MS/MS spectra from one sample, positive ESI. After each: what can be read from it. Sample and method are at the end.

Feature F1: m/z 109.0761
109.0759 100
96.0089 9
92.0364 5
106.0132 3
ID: Tentative composition C6H9N2+. RT 479 s.

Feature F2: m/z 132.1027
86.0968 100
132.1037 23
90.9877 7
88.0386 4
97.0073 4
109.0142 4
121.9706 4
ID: Tentatively Leucine, CC(C)CC(N)C(=O)O or a related isomer (C6H13NO2, [M+H]+). Likely class: Carboxylic acids and derivatives. This scan alone may not settle the call. RT 482 s.
Candidates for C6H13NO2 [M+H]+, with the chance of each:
Leucine, CC(C)CC(N)C(=O)O (67%)
Isoleucine, CCC(C)C(N)C(=O)O (4%)
none of these (29%)
Peaks:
86.0968 = C5H12N+
88.0386 = C3H6NO2+
132.1037 = C6H14NO2+ (precursor)

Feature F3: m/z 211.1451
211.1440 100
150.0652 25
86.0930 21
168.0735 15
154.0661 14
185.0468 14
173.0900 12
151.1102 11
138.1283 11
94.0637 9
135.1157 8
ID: C11H19N2O2+; most likely C11H18N2O2 as [M+H]+. No structure assigned. RT 483 s.

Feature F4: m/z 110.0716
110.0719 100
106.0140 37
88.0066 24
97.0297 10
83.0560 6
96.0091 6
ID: Tentative composition C5H8N3+. RT 486 s.

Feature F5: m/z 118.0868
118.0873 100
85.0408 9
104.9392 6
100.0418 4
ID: The ion is C5H12NO2+. RT 490 s.

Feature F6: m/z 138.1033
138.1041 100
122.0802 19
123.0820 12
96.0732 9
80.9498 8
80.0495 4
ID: C7H12N3+; most likely C7H11N3 as [M+H]+. No structure assigned. RT 492 s.

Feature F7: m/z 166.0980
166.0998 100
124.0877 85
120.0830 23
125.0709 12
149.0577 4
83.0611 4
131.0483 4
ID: Neutral losses: C2H2O to 124.0877. Formula candidates: C8H12N3O+ (66% of fragment height). The first would be C8H11N3O as [M+H]+. If C8H12N3O+: peaks explained: 125.0709 C6H9N2O+, 124.0877 C6H10N3+, 83.0611 C4H7N2+. RT 501 s.

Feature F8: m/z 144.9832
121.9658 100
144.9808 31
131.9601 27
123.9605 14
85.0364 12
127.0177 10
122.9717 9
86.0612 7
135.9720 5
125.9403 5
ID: Likely inorganic or metal-containing ion. RT 506 s.

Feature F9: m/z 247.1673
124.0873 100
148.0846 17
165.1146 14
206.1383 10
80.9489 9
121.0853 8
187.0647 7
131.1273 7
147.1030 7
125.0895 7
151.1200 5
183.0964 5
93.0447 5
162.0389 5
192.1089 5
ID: Tentative composition C12H19N6+. This scan alone may not settle the call. RT 511 s.
Peaks:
93.0447 = C5H5N2+
124.0873 = C6H10N3+
165.1146 = C8H13N4+

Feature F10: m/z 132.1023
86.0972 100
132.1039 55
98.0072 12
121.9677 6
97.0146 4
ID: Neutral losses: CH2O2 to 86.0972. Fragments with one fitting formula: 86.0972 C5H12N+. Often a marker: 86.0972 (leucine or isoleucine immonium); isomers are possible. Formula candidates: C6H14NO2+ (46% of fragment height). RT 512 s.

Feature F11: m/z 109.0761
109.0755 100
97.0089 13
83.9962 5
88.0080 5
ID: Tentative composition C6H9N2+. This scan alone may not settle the call. RT 518 s.

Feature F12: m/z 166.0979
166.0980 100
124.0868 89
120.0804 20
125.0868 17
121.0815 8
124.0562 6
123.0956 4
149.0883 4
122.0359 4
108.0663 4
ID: C8H12N3O+; most likely C8H11N3O as [M+H]+. No structure assigned. This scan alone may not settle the call. RT 534 s.
Candidates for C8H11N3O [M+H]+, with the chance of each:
N-(2,5-dimethylpyrimidin-4-yl)acetamide, CC(=O)Nc1nc(C)ncc1C (in silico) (8%)
CC(=O)Nc1cnc(C)nc1C (in silico) (4%)
CC(=O)Nc1nc(C)cnc1C (in silico) (3%)
none of these (85%)
Peaks:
122.0359 = C5H4N3O+
124.0868 = C6H10N3+
166.0980 = C8H12N3O+ (precursor)

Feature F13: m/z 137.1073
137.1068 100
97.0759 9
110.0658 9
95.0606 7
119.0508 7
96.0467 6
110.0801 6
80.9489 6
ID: C8H13N2+; most likely C8H12N2 as [M+H]+. No structure assigned. RT 540 s.

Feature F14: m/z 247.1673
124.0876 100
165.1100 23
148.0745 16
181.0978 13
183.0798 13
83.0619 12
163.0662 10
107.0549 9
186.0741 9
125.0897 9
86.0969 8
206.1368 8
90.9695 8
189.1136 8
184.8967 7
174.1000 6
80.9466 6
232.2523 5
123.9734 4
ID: The ion is C12H19N6+. This scan alone may not settle the call. RT 542 s.
Peaks:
86.0969 = C5H12N+
124.0876 = C6H10N3+
148.0745 = C7H8N4+•
189.1136 = C10H13N4+

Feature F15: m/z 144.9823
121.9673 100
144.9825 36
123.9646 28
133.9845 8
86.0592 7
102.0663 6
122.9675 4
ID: Likely inorganic or metal-containing ion. RT 543 s.

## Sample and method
Source: Escherichia coli
Acquired on: maXis 4G
Preparation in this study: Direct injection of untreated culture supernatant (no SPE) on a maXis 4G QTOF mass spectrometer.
Method: direct injection, maXis 4G
Material: culture supernatant
Extract: untreated, no SPE
Setting: American Gut bloom isolates
Dataset: AMG Bloom Attack untreated supernatant
